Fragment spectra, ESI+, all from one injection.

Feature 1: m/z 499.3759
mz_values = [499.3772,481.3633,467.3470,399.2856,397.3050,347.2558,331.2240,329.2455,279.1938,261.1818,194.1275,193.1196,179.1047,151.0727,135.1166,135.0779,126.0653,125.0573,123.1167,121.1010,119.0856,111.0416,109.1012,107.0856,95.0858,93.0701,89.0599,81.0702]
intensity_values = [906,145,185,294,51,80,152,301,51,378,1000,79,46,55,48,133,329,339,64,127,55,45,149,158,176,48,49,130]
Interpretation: Low-mass fragments fit 123.1167 C9H15+, 119.0856 C9H11+, 109.1012 C8H13+, 107.0856 C8H11+, 95.0858 C7H11+, 81.0702 C6H9+. It comes off at 7.5 min.

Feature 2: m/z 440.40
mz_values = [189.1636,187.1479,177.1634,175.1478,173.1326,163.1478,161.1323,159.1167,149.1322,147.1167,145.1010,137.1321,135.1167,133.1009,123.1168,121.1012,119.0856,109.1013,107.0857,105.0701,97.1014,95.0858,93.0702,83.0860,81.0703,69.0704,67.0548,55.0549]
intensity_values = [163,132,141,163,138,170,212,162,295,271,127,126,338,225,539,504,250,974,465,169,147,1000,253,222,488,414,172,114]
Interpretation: Low-mass fragments fit 173.1326 C13H17+, 163.1478 C12H19+, 161.1323 C12H17+, 159.1167 C12H15+, 149.1322 C11H17+, 147.1167 C11H15+, 145.1010 C11H13+, 137.1321 C10H17+, 123.1168 C9H15+, 119.0856 C9H11+, 109.1013 C8H13+, 107.0857 C8H11+, 105.0701 C8H9+, 97.1014 C7H13+, 95.0858 C7H11+, 93.0702 C7H9+, 83.0860 C6H11+, 81.0703 C6H9+, 69.0704 C5H9+, 67.0548 C5H7+. It comes off at 7.4 min.

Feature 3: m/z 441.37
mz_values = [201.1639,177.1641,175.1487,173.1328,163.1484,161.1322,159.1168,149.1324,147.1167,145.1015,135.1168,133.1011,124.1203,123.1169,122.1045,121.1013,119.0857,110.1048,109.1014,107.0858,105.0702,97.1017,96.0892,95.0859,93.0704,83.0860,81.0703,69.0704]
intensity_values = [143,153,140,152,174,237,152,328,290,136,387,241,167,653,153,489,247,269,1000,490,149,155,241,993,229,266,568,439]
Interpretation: Low-mass fragments fit 173.1328 C13H17+, 163.1484 C12H19+, 161.1322 C12H17+, 159.1168 C12H15+, 149.1324 C11H17+, 147.1167 C11H15+, 145.1015 C11H13+, 123.1169 C9H15+, 119.0857 C9H11+, 109.1014 C8H13+, 107.0858 C8H11+, 105.0702 C8H9+, 97.1017 C7H13+, 95.0859 C7H11+, 93.0704 C7H9+, 83.0860 C6H11+, 81.0703 C6H9+, 69.0704 C5H9+. It comes off at 7.5 min.

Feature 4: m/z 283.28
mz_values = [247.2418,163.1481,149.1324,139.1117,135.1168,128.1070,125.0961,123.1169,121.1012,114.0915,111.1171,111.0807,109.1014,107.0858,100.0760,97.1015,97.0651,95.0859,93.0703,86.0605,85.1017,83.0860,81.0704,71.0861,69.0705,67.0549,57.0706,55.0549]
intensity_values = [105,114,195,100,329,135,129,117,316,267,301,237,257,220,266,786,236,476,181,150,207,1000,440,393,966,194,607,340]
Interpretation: Low-mass fragments fit 83.0860 C6H11+, 81.0704 C6H9+, 71.0861 C5H11+, 69.0705 C5H9+, 67.0549 C5H7+. It comes off at 7.5 min.

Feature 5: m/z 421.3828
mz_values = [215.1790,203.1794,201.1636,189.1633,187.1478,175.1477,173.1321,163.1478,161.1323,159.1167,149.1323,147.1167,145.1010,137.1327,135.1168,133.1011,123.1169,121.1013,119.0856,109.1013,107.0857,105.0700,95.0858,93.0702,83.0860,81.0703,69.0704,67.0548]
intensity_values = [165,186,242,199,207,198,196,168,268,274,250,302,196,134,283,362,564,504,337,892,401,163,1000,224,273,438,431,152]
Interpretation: Low-mass fragments fit 173.1321 C13H17+, 163.1478 C12H19+, 161.1323 C12H17+, 159.1167 C12H15+, 149.1323 C11H17+, 147.1167 C11H15+, 145.1010 C11H13+, 137.1327 C10H17+, 123.1169 C9H15+, 119.0856 C9H11+, 109.1013 C8H13+, 107.0857 C8H11+, 105.0700 C8H9+, 95.0858 C7H11+, 93.0702 C7H9+, 83.0860 C6H11+, 81.0703 C6H9+, 69.0704 C5H9+, 67.0548 C5H7+. It comes off at 7.5 min.

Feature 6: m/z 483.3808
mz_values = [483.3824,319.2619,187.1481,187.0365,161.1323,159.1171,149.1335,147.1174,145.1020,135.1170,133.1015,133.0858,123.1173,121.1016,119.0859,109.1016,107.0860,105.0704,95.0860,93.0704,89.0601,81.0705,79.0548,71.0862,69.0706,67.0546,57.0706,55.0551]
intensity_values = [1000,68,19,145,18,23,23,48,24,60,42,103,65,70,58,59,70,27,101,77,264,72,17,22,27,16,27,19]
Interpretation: Low-mass fragments fit 161.1323 C12H17+, 159.1171 C12H15+, 147.1174 C11H15+, 123.1173 C9H15+, 119.0859 C9H11+, 109.1016 C8H13+, 107.0860 C8H11+, 105.0704 C8H9+, 95.0860 C7H11+, 93.0704 C7H9+, 89.0601 C4H9O2+, 81.0705 C6H9+, 79.0548 C6H7+, 71.0862 C5H11+, 67.0546 C5H7+. Often a marker: 89.0601 (polyethylene glycol unit); isomers are possible. It comes off at 7.5 min.

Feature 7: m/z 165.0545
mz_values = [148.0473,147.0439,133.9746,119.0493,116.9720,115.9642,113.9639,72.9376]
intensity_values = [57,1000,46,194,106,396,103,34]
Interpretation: Unassigned. It comes off at 7.5 min.

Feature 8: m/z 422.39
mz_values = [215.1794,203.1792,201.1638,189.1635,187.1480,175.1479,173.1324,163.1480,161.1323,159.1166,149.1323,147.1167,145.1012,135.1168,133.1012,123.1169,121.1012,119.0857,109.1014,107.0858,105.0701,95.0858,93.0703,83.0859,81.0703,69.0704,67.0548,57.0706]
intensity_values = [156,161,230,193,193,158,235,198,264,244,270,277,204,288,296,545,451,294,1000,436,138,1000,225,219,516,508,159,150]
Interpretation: Low-mass fragments fit 173.1324 C13H17+, 163.1480 C12H19+, 161.1323 C12H17+, 159.1166 C12H15+, 149.1323 C11H17+, 147.1167 C11H15+, 145.1012 C11H13+, 123.1169 C9H15+, 119.0857 C9H11+, 109.1014 C8H13+, 107.0858 C8H11+, 105.0701 C8H9+, 95.0858 C7H11+, 93.0703 C7H9+, 83.0859 C6H11+, 81.0703 C6H9+, 69.0704 C5H9+, 67.0548 C5H7+. It comes off at 7.5 min.

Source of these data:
Organism: Euphorbiaceae
Mass spectrometer: Q-Exactive Plus
Preparation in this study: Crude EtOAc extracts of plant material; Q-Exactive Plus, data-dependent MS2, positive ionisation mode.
Method: Q-Exactive Plus, ddMS2, positive mode
Material: plant crude extract
Extract: ethyl acetate
Setting: New Caledonia
Data set: New Caledonian Euphorbiaceae part1
Accession: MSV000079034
